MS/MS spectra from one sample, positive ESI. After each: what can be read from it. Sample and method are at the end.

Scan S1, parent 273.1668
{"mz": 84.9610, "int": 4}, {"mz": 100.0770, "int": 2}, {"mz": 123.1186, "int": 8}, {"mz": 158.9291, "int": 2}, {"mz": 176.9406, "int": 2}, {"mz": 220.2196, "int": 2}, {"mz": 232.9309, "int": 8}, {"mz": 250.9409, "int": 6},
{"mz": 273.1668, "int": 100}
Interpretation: Likely inorganic or metal-containing ion. A better scan would help confirm this. Retention 2.6 min.

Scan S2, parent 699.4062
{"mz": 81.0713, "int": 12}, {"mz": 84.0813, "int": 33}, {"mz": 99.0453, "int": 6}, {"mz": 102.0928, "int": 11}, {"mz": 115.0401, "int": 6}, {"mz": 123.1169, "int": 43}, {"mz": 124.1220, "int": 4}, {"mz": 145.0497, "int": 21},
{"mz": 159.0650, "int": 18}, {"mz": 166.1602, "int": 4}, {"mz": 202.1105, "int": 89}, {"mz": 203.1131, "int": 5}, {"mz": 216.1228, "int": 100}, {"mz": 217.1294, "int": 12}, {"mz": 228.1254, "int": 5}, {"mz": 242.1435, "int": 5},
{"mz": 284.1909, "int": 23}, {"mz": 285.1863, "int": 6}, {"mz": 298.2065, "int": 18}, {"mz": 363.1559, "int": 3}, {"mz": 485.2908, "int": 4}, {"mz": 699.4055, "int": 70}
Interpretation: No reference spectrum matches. No confident formula. By mass alone: 123.1169 C9H15+, 115.0401 C5H7O3+, 102.0928 C5H12NO+, 99.0453 C5H7O2+, 84.0813 C5H10N+, 81.0713 C6H9+. Retention 2.6 min.

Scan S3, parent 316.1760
{"mz": 81.0704, "int": 24} [C6H9+], {"mz": 84.0821, "int": 3}, {"mz": 95.0863, "int": 3}, {"mz": 102.0923, "int": 4}, {"mz": 123.1170, "int": 100} [C9H15+], {"mz": 124.1215, "int": 10}, {"mz": 133.0661, "int": 5} [C9H9O+], {"mz": 134.0696, "int": 4},
{"mz": 139.0885, "int": 3}, {"mz": 149.0613, "int": 3}, {"mz": 159.0307, "int": 5} [C6H7O5+], {"mz": 219.7907, "int": 2}, {"mz": 244.8827, "int": 3}, {"mz": 266.9135, "int": 2}, {"mz": 316.1805, "int": 9} [C15H26NO6+ (precursor)]
Interpretation: Best ion formula, uncertain: C15H26NO6+. The call may need more than this one scan. Retention 2.6 min.
Structure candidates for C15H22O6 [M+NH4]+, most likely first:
- 2-[2-[2-(2-hydroxyethoxy)ethoxy]ethoxy]ethyl benzoate, O=C(OCCOCCOCCOCCO)c1ccccc1 25%
- something else 75%

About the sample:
Organism or sample type: Homo sapiens
MS platform: Q Exactive
Preparation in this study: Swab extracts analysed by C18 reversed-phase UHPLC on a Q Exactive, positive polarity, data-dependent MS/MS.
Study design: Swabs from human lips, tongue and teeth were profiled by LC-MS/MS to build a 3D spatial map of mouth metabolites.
Method: C18 RP-UHPLC, Q Exactive, positive mode
Material: mouth swab
Title: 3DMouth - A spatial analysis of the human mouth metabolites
Keywords: Human, Swab, Mouth, Teeth
